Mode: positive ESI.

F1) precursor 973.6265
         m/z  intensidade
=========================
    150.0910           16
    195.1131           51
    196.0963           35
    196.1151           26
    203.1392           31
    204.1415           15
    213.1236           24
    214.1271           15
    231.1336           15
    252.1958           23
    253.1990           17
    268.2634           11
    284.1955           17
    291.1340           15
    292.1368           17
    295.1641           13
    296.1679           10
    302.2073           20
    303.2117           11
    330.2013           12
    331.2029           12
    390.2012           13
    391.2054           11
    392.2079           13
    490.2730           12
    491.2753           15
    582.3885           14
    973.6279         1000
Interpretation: Tentative composition C46H94NaO19+. This ion alone may not settle the call. Retention 7.6 min.

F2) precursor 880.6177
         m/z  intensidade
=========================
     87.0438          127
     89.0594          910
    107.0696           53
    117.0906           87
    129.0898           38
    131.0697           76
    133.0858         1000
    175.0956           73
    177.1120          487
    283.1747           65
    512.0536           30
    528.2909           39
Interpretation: C42H90NO17+; most likely C42H86O17 as [M+NH4]+. No structure assigned. Class: Organooxygen compounds. Estimated probability 0.90. Retention 7.7 min.
Peaks:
  m/z 87.0438 C4H7O2+
  m/z 89.0594 C4H9O2+
  m/z 107.0696 C4H11O3+
  m/z 117.0906 C6H13O2+
  m/z 131.0697 C6H11O3+
  m/z 133.0858 C6H13O3+
  m/z 175.0956 C8H15O4+
  m/z 177.1120 C8H17O4+
  m/z 283.1747 C12H27O7+
Possible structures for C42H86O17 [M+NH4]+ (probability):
  CCCCCCCCCCOCCOCCOCCOCCOCCOCCOCCOCCOCCOCCOCCOCCOCCOCCOCCOCCO (0.30)
  none of these (0.70)

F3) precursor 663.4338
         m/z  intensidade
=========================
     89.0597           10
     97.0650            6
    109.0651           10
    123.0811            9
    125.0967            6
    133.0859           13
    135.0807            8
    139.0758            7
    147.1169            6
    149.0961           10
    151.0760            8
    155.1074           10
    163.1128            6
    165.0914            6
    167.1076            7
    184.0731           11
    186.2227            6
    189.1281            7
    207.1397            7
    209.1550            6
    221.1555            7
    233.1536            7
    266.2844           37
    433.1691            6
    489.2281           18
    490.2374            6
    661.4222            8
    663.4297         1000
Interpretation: Fragments with one fitting formula: 165.0914 C10H13O2+, 149.0961 C10H13O+, 147.1169 C11H15+, 139.0758 C8H11O2+, 135.0807 C9H11O+, 133.0859 C6H13O3+, 125.0967 C8H13O+, 123.0811 C8H11O+, 109.0651 C7H9O+, 97.0650 C6H9O+, 89.0597 C4H9O2+. Commonly read as 133.0859 (polyethylene glycol unit), 89.0597 (polyethylene glycol unit), though other structures fit. Retention 7.8 min.

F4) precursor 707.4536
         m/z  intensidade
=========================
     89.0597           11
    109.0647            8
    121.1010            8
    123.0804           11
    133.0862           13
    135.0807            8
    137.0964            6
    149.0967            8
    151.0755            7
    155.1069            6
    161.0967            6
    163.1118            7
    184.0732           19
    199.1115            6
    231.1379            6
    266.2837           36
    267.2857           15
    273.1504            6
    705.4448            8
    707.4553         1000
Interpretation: Fragments with one fitting formula: 163.1118 C11H15O+, 155.1069 C9H15O2+, 151.0755 C9H11O2+, 137.0964 C9H13O+, 135.0807 C9H11O+, 133.0862 C6H13O3+, 123.0804 C8H11O+, 121.1010 C9H13+, 109.0647 C7H9O+, 89.0597 C4H9O2+. Commonly read as 133.0862 (polyethylene glycol unit), 89.0597 (polyethylene glycol unit), though other structures fit. Retention 7.8 min.

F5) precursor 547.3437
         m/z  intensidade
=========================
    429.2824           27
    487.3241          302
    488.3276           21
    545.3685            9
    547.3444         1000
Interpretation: Tentative composition C26H52NaO10+. Estimated probability 0.65. Retention 7.8 min.
Peaks:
  m/z 487.3241 C24H48NaO8+ (loss of C2H4O2)
  m/z 547.3444 C26H52NaO10+ (precursor)
Possible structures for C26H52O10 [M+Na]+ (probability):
  CC(=O)OC(C)COC(C)COC(C)COC(C)COC(C)COC(C)COC(C)COC(C)CO (in silico) (0.13)
  CC(=O)OCC(C)OCC(C)OCC(C)OCC(C)OCC(C)OCC(C)OCC(C)OCC(C)O (in silico) (0.03)
  none of these (0.84)

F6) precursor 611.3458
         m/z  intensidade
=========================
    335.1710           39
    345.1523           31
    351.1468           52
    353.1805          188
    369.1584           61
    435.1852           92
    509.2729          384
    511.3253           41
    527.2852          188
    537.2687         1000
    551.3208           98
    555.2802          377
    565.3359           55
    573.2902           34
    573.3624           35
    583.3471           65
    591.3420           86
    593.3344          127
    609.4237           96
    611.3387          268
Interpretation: Precursor loses H2O to 593.3344, C4H8 to 555.2802. Retention 7.9 min.

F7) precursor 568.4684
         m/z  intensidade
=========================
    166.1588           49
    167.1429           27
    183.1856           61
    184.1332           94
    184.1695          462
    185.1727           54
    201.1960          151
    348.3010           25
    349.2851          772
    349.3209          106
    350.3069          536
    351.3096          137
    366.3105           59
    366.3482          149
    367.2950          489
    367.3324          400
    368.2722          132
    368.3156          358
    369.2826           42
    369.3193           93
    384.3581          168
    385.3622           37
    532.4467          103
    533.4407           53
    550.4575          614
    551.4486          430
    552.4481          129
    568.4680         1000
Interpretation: Tentative composition C32H62N3O5+. Estimated probability 0.51. Retention 7.9 min.
Peaks:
  m/z 166.1588 C11H20N+
  m/z 183.1856 C11H23N2+
  m/z 184.1332 C10H18NO2+
  m/z 184.1695 C11H22NO+
  m/z 201.1960 C11H25N2O+
  m/z 349.2851 C21H37N2O2+
  m/z 349.3209 C22H41N2O+
  m/z 366.3105 C21H40N3O2+
  m/z 366.3482 C22H44N3O+
  m/z 367.2950 C21H39N2O3+
  m/z 367.3324 C22H43N2O2+
  m/z 368.3156 C22H42NO3+
  m/z 384.3581 C22H46N3O2+
  m/z 532.4467 C32H58N3O3+ (loss of 2 H2O)
  m/z 550.4575 C32H60N3O4+ (loss of H2O)
  m/z 552.4481 C32H60N2O5+•
  m/z 568.4680 C32H62N3O5+ (precursor)

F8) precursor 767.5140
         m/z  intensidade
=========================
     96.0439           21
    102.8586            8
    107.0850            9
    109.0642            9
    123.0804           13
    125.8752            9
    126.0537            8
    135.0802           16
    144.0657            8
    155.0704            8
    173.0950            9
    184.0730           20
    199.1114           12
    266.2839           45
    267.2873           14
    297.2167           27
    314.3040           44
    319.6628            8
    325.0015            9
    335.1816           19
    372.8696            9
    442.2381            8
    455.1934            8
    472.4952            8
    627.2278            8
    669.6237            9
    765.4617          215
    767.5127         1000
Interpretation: Fragments with one fitting formula: 135.0802 C9H11O+, 123.0804 C8H11O+. Retention 8.0 min.

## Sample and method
Mass spectrometer: LTQ Orbitrap Elite
This injection: run type: blank; method: HCD 25 fragmentation
Dataset: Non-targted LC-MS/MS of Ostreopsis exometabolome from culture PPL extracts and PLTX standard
